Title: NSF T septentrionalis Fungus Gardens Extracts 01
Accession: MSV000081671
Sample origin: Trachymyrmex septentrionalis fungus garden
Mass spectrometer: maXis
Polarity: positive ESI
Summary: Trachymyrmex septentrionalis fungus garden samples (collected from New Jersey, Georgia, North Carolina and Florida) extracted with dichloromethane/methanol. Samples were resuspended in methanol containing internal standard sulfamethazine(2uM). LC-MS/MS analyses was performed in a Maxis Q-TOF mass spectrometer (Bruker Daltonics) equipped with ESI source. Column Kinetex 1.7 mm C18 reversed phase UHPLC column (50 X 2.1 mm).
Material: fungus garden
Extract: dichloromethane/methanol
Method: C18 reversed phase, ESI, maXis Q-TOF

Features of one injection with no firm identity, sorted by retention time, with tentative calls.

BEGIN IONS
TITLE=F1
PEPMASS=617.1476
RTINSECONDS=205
617.1437 100 C27H30NaO15+ precursor
614.3278 6
471.0887 11 C21H20NaO11+
424.4756 6
411.1073 6 C22H19O8+
355.1686 11
337.1548 6 C23H22NaO+
331.0992 35 C12H20NaO9+
287.0542 7 C15H11O6+
271.2188 7
END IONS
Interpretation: [M+Na]+ of C27H30O15; a weak lead is kaempferol-3-O-rutinoside, CC1OC(OCC2OC(Oc3c(-c4ccc(O)cc4)oc4cc(O)cc(O)c4c3=O)C(O)C(O)C2O)C(O)C(O)C1O or something close to it. Class: Flavonoids.
Ranked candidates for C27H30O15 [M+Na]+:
kaempferol-3-O-rutinoside, CC1OC(OCC2OC(Oc3c(-c4ccc(O)cc4)oc4cc(O)cc(O)c4c3=O)C(O)C(O)C2O)C(O)C(O)C1O: 0.32
Kaempferol-7-O-neohesperidoside, CC1OC(OC2C(Oc3c(-c4ccc(O)cc4)oc4cc(O)cc(O)c4c3=O)OC(CO)C(O)C2O)C(O)C(O)C1O: 0.06
Veronicastroside, CC1OC(OC2C(Oc3cc(O)c4c(=O)cc(-c5ccc(O)c(O)c5)oc4c3)OC(CO)C(O)C2O)C(O)C(O)C1O: 0.05
CC1OC(OC2C(Oc3c(-c4ccc(O)c(O)c4)oc4cccc(O)c4c3=O)OC(CO)C(O)C2O)C(O)C(O)C1O: 0.05
kaempfenol-3-rham(4)-gluc, CC1OC(OC2C(CO)OC(Oc3c(-c4ccc(O)cc4)oc4cc(O)cc(O)c4c3=O)C(O)C2O)C(O)C(O)C1O: 0.04
none of these: 0.48

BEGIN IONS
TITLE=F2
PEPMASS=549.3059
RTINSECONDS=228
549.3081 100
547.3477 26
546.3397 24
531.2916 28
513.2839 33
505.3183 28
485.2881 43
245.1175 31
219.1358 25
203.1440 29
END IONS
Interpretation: Composition C30H45O9+; not identified further.

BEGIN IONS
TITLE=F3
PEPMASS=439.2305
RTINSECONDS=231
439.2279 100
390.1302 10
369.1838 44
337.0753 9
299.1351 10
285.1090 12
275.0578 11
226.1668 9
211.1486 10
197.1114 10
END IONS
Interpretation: Tentative composition C21H36NaO8+. A better scan would help confirm this.

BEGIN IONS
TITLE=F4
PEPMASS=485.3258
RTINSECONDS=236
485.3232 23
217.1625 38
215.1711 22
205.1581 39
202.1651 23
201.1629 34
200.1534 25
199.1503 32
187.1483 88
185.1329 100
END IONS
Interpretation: Composition C30H45O5+; not identified further.

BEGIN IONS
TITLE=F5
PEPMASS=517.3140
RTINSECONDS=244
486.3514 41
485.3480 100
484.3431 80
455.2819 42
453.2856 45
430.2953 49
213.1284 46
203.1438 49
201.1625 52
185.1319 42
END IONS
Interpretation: Tentative composition C30H45O7+. A better scan would help confirm this.

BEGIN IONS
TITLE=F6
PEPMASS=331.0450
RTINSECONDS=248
331.0464 17 C16H11O8+ precursor
317.0307 11
316.0199 100 C15H8O8+•
300.9962 19
300.0210 14
299.0188 80
283.9991 10
271.0237 57
260.0309 7
253.0101 11
END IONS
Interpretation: [M+H]+ of C16H10O8; a weak lead is 3,4'-Di-O-methylellagic acid, COc1cc2c(=O)oc3c(OC)c(O)cc4c(=O)oc(c1O)c2c34 or something close to it.
Ranked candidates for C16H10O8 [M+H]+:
COc1c(O)cc2c(=O)oc3c(OC)c(O)cc4c(=O)oc1c2c34: 0.18
3,4'-Di-O-methylellagic acid, COc1cc2c(=O)oc3c(OC)c(O)cc4c(=O)oc(c1O)c2c34: 0.17
4,4'-Di-O-methylellagic acid, COc1cc2c(=O)oc3c(O)c(OC)cc4c(=O)oc(c1O)c2c34: 0.05
COc1cc2oc(=O)c3cc(O)c(OC)c4oc(=O)c(c1O)c2c43: 0.03
none of these: 0.57

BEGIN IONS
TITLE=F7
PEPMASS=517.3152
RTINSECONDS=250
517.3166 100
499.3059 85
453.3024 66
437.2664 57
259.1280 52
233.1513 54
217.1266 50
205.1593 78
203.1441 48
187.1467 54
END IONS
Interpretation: Composition C30H45O7+; not identified further. A better scan would help confirm this.

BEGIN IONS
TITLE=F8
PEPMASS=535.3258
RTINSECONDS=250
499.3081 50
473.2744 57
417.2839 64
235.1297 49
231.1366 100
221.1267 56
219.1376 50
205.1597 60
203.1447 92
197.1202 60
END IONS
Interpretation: Tentative composition C30H47O8+. This ion alone may not settle the call.

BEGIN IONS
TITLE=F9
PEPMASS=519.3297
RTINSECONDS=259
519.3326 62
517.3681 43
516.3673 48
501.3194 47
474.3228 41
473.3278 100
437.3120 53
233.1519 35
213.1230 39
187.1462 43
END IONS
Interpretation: Composition C30H47O7+; not identified further. A better scan would help confirm this. Much of the strong signal is not assigned to this ion.

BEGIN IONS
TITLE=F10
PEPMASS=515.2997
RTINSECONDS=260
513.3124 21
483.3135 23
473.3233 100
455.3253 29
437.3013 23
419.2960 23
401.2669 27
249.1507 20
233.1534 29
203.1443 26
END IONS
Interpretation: Tentative composition C30H43O7+.

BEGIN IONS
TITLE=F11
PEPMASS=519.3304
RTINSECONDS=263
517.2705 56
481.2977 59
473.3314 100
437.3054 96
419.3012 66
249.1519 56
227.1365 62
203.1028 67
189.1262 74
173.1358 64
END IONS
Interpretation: Tentative composition C30H47O7+.

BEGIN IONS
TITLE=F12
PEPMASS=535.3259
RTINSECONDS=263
481.2874 8
417.2753 6
389.2837 6 C28H37O+
288.0565 14
287.0559 100 C15H11O6+
279.1199 10
245.1166 6 C15H17O3+
231.1387 10 C15H19O2+
217.1234 7
197.1321 6 C15H17+
END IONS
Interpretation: Tentative composition C30H47O8+.
Ranked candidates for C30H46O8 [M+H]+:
Ganoderic acid L, CC(CC(=O)CC(C)(O)C1CC(O)C2(C)C3=C(C(=O)CC12C)C1(C)CCC(O)C(C)(C)C1CC3O)C(=O)O: 0.20
3beta,7beta,20,23xi-Tetrahydroxy-11,15-D, CC(CC(O)CC(C)(O)C1CC(=O)C2(C)C3=C(C(=O)CC12C)C1(C)CCC(O)C(C)(C)C1CC3O)C(=O)O: 0.09
none of these: 0.71

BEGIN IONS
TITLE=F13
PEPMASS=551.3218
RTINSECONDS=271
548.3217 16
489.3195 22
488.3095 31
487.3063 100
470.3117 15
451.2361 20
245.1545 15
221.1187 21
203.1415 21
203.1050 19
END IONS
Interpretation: Tentative composition C30H47O9+. A better scan would help confirm this.

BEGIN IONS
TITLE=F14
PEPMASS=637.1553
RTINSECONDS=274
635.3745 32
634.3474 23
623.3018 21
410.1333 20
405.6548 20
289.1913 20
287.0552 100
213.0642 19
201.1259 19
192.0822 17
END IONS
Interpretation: Tentative composition C32H29O14+. A better scan would help confirm this. Much of the strong signal is not assigned to this ion.

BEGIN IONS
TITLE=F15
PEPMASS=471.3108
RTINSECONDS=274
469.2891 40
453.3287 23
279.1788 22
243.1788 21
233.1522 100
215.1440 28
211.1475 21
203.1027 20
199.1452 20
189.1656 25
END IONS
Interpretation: Tentative composition C29H43O5+. Much of the strong signal is not assigned to this ion.

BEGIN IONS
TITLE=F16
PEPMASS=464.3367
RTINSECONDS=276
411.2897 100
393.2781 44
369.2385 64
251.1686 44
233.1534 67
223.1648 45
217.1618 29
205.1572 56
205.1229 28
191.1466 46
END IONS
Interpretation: Composition C27H46NO5+; not identified further.

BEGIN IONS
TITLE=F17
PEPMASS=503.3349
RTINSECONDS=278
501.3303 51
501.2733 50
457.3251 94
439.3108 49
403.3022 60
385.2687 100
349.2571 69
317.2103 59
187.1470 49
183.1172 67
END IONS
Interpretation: Tentative composition C30H47O6+.

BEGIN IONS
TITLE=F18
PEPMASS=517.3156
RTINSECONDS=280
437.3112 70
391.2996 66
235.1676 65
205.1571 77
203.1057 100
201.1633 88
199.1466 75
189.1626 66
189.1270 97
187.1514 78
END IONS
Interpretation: Composition C30H45O7+; not identified further. A better scan would help confirm this.

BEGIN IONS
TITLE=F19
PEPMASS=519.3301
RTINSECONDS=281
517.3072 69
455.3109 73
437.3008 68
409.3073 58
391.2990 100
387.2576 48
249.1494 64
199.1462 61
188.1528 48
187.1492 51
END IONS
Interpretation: Tentative composition C30H47O7+. A better scan would help confirm this.

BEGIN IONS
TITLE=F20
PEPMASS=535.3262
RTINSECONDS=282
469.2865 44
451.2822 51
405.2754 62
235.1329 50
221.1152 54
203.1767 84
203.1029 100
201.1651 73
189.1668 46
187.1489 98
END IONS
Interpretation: Tentative composition C30H47O8+. A better scan would help confirm this.

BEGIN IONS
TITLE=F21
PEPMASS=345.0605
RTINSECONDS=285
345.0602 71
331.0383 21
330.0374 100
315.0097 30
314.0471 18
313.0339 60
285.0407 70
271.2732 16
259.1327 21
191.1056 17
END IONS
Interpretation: Tentative composition C17H13O8+.

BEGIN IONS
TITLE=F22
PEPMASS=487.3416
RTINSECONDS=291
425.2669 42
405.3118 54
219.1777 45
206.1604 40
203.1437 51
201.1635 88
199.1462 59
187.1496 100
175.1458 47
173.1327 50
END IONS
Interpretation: Composition C30H47O5+; not identified further.

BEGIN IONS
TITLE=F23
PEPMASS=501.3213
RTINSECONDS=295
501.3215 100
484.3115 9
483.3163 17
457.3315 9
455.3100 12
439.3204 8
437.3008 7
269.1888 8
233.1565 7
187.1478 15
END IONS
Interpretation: Tentative composition C30H45O6+.

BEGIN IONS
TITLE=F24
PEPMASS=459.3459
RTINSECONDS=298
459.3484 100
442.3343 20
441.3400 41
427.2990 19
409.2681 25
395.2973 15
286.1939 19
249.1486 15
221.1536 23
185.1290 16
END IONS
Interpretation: Tentative composition C29H47O4+.

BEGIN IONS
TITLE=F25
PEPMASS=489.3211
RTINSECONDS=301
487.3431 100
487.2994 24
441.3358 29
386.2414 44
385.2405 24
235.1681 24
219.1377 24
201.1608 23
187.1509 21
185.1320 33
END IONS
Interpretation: Tentative composition C29H45O6+.

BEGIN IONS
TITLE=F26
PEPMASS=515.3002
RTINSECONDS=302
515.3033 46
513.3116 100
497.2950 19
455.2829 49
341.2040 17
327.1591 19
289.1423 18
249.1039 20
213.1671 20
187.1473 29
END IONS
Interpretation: Tentative composition C30H43O7+.

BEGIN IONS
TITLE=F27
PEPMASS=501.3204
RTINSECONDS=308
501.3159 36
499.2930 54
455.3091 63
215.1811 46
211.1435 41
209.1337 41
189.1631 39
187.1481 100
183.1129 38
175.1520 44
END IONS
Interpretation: Tentative composition C30H45O6+. A better scan would help confirm this.

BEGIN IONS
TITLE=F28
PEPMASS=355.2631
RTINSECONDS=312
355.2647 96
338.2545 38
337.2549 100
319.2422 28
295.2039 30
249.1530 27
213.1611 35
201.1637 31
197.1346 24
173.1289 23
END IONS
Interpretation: Tentative composition C24H35O2+. Much of the strong signal is not assigned to this ion.

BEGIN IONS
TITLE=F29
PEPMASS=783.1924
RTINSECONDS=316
583.2263 10
493.1017 11
437.1187 16 C31H17O3+
403.2522 11
373.1847 11
371.0785 11
289.1709 10
287.0540 100 C15H11O6+
227.0688 11
213.0655 11
END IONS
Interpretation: Tentative composition C41H35O16+. This ion alone may not settle the call.

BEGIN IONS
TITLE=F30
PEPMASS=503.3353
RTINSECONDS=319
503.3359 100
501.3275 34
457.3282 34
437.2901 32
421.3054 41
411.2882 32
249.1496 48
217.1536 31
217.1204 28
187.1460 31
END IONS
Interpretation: Composition C30H47O6+; not identified further. A better scan would help confirm this. Much of the strong signal is not assigned to this ion.

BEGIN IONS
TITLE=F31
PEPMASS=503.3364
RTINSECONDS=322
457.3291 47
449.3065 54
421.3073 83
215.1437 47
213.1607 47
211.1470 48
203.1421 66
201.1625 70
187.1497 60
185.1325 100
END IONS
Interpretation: Composition C30H47O6+; not identified further.

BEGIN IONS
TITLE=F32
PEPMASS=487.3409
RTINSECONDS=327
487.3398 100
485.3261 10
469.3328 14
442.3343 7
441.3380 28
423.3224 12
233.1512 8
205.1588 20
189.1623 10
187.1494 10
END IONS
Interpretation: Composition C30H47O5+; not identified further.

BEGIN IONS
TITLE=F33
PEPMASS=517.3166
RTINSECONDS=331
515.3687 17
515.3302 6
500.3088 46
499.3051 100 C30H43O6+ loss of H2O
454.3005 18
453.2992 75 C29H41O4+ loss of CH2O2 + H2O
407.2895 11
367.2221 6
263.1272 6 C15H19O4+
231.1365 6
END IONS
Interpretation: Ion C30H45O7+, likely [M+H]+ of C30H44O7; structure open.

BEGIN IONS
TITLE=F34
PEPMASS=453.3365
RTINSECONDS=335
407.3314 46 C29H43O+ loss of CH2O2
261.1917 19
219.1749 48 C15H23O+
215.1821 34
213.1632 70 C16H21+
205.1612 24
201.1635 100 C15H21+
191.1809 26
189.1657 72
187.1473 50 C14H19+
END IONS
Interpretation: Composition C30H45O3+; not identified further. A better scan would help confirm this.
Ranked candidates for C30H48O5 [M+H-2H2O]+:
euscaphic acid, CC1CCC2(C(=O)O)CCC3(C)C(=CCC4C5(C)CC(O)C(O)C(C)(C)C5CCC43C)C2C1(C)O: 0.30
none of these: 0.70
